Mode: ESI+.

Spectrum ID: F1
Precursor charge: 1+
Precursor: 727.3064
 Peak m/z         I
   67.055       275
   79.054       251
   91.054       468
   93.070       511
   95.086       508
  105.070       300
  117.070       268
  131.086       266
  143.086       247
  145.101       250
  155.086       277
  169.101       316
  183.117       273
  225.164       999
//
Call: Fragments with one fitting formula: 169.101 C13H13+, 155.086 C12H11+, 145.101 C11H13+, 143.086 C11H11+, 131.086 C10H11+, 117.070 C9H9+, 105.070 C8H9+, 95.086 C7H11+, 93.070 C7H9+, 91.054 C7H7+, 79.054 C6H7+, 67.055 C5H7+. Commonly read as 91.054 (benzyl or tropylium), though other structures fit. Candidate ion formulas, none certain: C25H51N4O20+ (100% of fragment height). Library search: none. Retention 341 s.

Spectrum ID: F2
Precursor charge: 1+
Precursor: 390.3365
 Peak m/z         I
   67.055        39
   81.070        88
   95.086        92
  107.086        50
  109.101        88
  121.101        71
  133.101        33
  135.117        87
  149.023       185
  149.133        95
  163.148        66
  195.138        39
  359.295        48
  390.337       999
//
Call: Tentative composition C25H44NO2+. Class: Steroids and steroid derivatives. Retention 342 s.
Assigned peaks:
390.337: precursor
359.295: C24H39O2+ loss of CH5N
195.138: C12H19O2+
163.148: C12H19+
149.133: C11H17+
135.117: C10H15+
121.101: C9H13+
109.101: C8H13+
107.086: C8H11+
95.086: C7H11+
81.070: C6H9+
67.055: C5H7+

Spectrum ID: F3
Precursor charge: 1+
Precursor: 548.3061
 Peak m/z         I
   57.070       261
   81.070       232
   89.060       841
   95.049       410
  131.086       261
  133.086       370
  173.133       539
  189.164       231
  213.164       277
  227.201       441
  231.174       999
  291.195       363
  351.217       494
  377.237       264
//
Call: C26H46NO11+; most likely C26H42O11 as [M+NH4]+. No structure assigned. Retention 345 s.
Assigned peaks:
351.217: C20H31O5+
291.195: C18H27O3+
231.174: C16H23O+
227.201: C14H27O2+
213.164: C16H21+
189.164: C14H21+
173.133: C13H17+
131.086: C10H11+
95.049: C6H7O+
89.060: C4H9O2+
81.070: C6H9+
57.070: C4H9+

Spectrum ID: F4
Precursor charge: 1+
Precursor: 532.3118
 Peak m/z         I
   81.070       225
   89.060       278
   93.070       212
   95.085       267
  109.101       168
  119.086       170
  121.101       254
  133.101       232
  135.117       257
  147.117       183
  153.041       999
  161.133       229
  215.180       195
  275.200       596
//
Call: C26H46NO10+; most likely C26H42O10 as [M+NH4]+. No structure assigned. Retention 365 s.
Assigned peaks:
275.200: C18H27O2+
215.180: C16H23+
161.133: C12H17+
147.117: C11H15+
135.117: C10H15+
121.101: C9H13+
119.086: C9H11+
109.101: C8H13+
95.085: C7H11+
93.070: C7H9+
89.060: C4H9O2+
81.070: C6H9+

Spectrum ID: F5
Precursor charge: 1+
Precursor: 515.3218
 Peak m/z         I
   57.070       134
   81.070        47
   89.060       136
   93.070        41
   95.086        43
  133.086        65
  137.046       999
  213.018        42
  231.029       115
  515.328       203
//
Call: Fragments with one fitting formula: 89.060 C4H9O2+, 57.070 C4H9+. No confident formula. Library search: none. Retention 371 s.

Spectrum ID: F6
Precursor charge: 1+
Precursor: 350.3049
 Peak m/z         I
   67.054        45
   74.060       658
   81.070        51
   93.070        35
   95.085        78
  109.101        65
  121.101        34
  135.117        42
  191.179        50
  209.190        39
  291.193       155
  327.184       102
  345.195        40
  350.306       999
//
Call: C22H40NO2+; most likely C22H39NO2 as [M+H]+. No structure assigned. Retention 373 s.
Chance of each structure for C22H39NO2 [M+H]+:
CC12CCCCC1CCC1C2CCC2(C)C1CCC2(O)CNCCO (0.07)
other (0.93)
Assigned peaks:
350.306: precursor
209.190: C14H25O+
191.179: C14H23+
135.117: C10H15+
121.101: C9H13+
109.101: C8H13+
95.085: C7H11+
93.070: C7H9+
81.070: C6H9+
74.060: C3H8NO+
67.054: C5H7+

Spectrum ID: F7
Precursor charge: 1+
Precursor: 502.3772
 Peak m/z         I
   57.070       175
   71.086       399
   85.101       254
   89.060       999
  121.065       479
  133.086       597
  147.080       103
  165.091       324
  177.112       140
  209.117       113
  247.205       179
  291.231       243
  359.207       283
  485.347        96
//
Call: Fragments with one fitting formula: 89.060 C4H9O2+, 85.101 C6H13+, 71.086 C5H11+, 57.070 C4H9+. Commonly read as 89.060 (polyethylene glycol unit), though other structures fit. No confident formula. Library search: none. Retention 402 s.

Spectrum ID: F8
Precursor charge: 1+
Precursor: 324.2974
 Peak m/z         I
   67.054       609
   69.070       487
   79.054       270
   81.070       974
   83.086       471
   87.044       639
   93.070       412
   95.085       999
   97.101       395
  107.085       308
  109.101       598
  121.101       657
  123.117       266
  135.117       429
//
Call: Tentative composition C21H39O2+. The selected precursor is its M+1 isotope peak. Retention 420 s.

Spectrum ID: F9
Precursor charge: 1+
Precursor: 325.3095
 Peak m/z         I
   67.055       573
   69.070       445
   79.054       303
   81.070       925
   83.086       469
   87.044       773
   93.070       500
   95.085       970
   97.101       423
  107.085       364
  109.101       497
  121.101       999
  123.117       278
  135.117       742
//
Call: Tentatively the lipid FA 21:1 (C21H40O2, [M+H]+). Retention 448 s.
Assigned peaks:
135.117: C10H15+
123.117: C9H15+
121.101: C9H13+
109.101: C8H13+
107.085: C8H11+
97.101: C7H13+
95.085: C7H11+
93.070: C7H9+
87.044: C4H7O2+
83.086: C6H11+
81.070: C6H9+
79.054: C6H7+
69.070: C5H9+
67.055: C5H7+

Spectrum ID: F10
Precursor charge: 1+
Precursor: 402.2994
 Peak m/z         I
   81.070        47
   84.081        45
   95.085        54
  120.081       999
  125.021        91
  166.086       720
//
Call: Tentatively the lipid FA 16:1 amide of phenylalanine (C25H39NO3, [M+H]+). Retention 450 s.
Assigned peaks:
166.086: C9H12NO2+
120.081: C8H10N+
95.085: C7H11+
84.081: C5H10N+
81.070: C6H9+

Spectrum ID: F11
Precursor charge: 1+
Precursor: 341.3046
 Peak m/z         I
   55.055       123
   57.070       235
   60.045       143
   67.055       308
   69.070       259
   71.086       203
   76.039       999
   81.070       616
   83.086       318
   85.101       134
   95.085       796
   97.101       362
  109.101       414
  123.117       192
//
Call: The ion is C21H41O3+. Retention 466 s.
Chance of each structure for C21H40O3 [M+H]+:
(2-heptadec-8-enyl-1,3-dioxolan-4-yl)methanol, CCCCCCCCC=CCCCCCCCC1OCC(CO)O1 (0.14)
other (0.86)
Assigned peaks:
123.117: C9H15+
109.101: C8H13+
97.101: C7H13+
95.085: C7H11+
85.101: C6H13+
83.086: C6H11+
81.070: C6H9+
71.086: C5H11+
69.070: C5H9+
67.055: C5H7+
57.070: C4H9+
55.055: C4H7+

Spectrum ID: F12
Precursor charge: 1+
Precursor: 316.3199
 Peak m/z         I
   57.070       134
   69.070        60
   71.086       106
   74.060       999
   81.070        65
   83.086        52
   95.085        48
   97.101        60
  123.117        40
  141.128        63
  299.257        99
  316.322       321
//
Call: Tentative composition C19H42NO2+. Retention 477 s.
Assigned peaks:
316.322: precursor
141.128: C9H17O+
123.117: C9H15+
97.101: C7H13+
95.085: C7H11+
83.086: C6H11+
81.070: C6H9+
74.060: C3H8NO+
71.086: C5H11+
69.070: C5H9+
57.070: C4H9+

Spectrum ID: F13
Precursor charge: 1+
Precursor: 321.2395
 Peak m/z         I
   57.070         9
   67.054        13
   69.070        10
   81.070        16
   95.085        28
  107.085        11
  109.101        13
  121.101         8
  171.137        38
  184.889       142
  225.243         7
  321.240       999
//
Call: Tentative composition C18H34NaO3+. Another ion of the same compound would help confirm this. Retention 485 s.

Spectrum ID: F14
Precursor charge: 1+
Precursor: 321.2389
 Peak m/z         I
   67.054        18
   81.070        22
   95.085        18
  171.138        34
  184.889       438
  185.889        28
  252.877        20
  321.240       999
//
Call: The ion is C18H34NaO3+. Another ion of the same compound would help confirm this. Retention 515 s.

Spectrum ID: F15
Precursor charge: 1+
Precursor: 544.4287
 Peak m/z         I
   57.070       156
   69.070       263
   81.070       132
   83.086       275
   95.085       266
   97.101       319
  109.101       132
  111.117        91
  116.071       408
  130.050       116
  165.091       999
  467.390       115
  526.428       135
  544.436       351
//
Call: Fragments with one fitting formula: 130.050 C5H8NO3+, 116.071 C5H10NO2+, 111.117 C8H15+, 109.101 C8H13+, 97.101 C7H13+, 95.085 C7H11+, 83.086 C6H11+, 81.070 C6H9+, 69.070 C5H9+, 57.070 C4H9+. No confident formula. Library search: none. Retention 559 s.

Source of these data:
Sample origin: Homo sapiens
Mass spectrometer: Q Exactive
Study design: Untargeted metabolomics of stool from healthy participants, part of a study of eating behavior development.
Material: stool
Clinical group: healthy
Extract: ethanol-water (9:1)
Method: C18 RP-UHPLC, Q Exactive, positive mode
Data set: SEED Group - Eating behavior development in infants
Keywords: Metabolomics
